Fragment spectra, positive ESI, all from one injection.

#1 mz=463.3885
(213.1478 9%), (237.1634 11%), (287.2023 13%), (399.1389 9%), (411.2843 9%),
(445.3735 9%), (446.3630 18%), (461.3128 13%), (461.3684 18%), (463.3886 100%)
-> Tentative composition C28H51N2O3+. It comes off at 3.8 min.

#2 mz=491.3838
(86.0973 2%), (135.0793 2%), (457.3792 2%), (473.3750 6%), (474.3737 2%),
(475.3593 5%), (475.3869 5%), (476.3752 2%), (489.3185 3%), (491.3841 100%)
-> Tentative composition C29H51N2O4+. It comes off at 3.8 min.

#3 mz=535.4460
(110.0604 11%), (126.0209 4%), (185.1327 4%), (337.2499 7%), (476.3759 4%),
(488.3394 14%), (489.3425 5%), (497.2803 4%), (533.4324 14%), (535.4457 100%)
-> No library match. No formula scored well. It comes off at 3.8 min.

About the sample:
Source: Mus musculus
Mass spectrometer: Bruker impact HD (Q-TOF)
Preparation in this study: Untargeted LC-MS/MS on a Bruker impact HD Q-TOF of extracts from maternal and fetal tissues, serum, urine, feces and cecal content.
Material: feces
Time: embryonic day 17.5
Study: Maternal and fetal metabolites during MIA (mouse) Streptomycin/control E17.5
